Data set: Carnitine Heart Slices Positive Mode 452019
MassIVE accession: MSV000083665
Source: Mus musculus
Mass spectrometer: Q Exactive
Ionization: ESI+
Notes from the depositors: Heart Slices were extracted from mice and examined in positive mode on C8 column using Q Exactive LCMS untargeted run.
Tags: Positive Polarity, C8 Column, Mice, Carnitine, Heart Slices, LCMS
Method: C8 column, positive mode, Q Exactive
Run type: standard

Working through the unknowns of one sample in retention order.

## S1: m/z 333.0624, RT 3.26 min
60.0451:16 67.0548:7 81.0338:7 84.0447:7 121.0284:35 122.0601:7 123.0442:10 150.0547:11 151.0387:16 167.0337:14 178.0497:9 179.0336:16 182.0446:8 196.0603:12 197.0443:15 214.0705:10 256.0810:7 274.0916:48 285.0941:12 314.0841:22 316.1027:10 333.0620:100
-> By mass alone: 123.0442 C7H7O2+, 122.0601 C7H8NO+, 84.0447 C4H6NO+, 81.0338 C5H5O+, 67.0548 C5H7+, 60.0451 C2H6NO+.

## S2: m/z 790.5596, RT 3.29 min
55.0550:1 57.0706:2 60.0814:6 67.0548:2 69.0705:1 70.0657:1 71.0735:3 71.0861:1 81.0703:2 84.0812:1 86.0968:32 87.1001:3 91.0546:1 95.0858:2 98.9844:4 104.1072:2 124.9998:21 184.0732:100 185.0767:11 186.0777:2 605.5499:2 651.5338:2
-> Tentatively the lipid PC 34:2;O2 (C42H80NO10P, [M+H]+).
Annotated peaks: 60.0814 C3H10N+ | 86.0968 C5H12N+ | 124.9998 C2H6O4P+ | 184.0732 C5H15NO4P+

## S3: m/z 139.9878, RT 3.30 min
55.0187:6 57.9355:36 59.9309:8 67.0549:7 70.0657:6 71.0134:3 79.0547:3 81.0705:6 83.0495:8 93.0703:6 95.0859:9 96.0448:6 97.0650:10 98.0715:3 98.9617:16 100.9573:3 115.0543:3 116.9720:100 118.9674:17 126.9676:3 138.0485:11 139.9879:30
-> Reads as inorganic or metal-containing ion.

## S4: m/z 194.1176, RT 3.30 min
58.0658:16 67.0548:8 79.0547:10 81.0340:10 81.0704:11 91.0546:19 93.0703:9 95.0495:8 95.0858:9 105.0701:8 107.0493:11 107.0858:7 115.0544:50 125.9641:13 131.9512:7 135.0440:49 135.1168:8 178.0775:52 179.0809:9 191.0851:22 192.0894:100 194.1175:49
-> Tentative composition C11H16NO2+.

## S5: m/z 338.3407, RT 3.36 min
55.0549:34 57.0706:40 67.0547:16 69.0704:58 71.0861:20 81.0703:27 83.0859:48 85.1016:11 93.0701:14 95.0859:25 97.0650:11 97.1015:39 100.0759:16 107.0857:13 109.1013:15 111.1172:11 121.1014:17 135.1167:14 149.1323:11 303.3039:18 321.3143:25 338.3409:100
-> C22H44NO+; most likely C22H43NO as [M+H]+. No structure assigned. Likely class: Fatty Acyls.
Annotated peaks: 55.0549 C4H7+ | 57.0706 C4H9+ | 67.0547 C5H7+ | 69.0704 C5H9+ | 71.0861 C5H11+ | 81.0703 C6H9+ | 83.0859 C6H11+ | 85.1016 C6H13+ | 93.0701 C7H9+ | 95.0859 C7H11+ | 97.0650 C6H9O+ | 97.1015 C7H13+ | 100.0759 C5H10NO+ | 107.0857 C8H11+ | 109.1013 C8H13+ | 111.1172 C8H15+ | 121.1014 C9H13+ | 135.1167 C10H15+ | 149.1323 C11H17+ | 338.3409 C22H44NO+ (precursor)

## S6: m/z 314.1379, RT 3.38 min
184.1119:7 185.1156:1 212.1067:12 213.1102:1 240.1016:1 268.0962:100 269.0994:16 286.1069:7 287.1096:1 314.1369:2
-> Likely Coumarin 314, CCOC(=O)c1cc2cc3c4c(c2oc1=O)CCCN4CCC3 (C18H19NO4, [M+H]+).

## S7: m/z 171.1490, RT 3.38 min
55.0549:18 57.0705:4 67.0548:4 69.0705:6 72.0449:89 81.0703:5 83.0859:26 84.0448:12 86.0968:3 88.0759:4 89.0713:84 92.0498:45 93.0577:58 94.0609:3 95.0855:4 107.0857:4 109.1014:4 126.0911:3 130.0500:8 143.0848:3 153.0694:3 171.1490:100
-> C9H19N2O+; most likely C9H18N2O as [M+H]+. No structure assigned.
Annotated peaks: 55.0549 C4H7+ | 57.0705 C4H9+ | 67.0548 C5H7+ | 69.0705 C5H9+ | 72.0449 C3H6NO+ | 81.0703 C6H9+ | 83.0859 C6H11+ | 84.0448 C4H6NO+ | 88.0759 C4H10NO+ | 89.0713 C3H9N2O+ | 92.0498 C6H6N+ | 93.0577 C6H7N+• | 95.0855 C7H11+ | 107.0857 C8H11+ | 109.1014 C8H13+ | 171.1490 C9H19N2O+ (precursor)
Possible structures for C9H18N2O [M+H]+ (probability): 0.36 3-Cyclohexyl-1,1-dimethylurea, CN(C)C(=O)NC1CCCCC1 | 0.64 not listed

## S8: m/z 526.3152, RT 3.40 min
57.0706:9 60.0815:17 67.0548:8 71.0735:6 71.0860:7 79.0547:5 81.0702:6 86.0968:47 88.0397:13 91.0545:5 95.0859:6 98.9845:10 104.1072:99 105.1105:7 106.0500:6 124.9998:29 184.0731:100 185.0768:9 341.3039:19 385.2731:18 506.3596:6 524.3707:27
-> Likely the lipid LPS 18:0 (C24H48NO9P, [M+H]+).
Annotated peaks: 57.0706 C4H9+ | 60.0815 C3H10N+ | 67.0548 C5H7+ | 71.0860 C5H11+ | 79.0547 C6H7+ | 81.0702 C6H9+ | 86.0968 C5H12N+ | 88.0397 C3H6NO2+ | 91.0545 C7H7+ | 95.0859 C7H11+ | 98.9845 H4O4P+ | 104.1072 C5H14NO+ | 106.0500 C3H8NO3+ | 124.9998 C2H6O4P+ | 184.0731 C5H15NO4P+ | 385.2731 C18H42O6P+
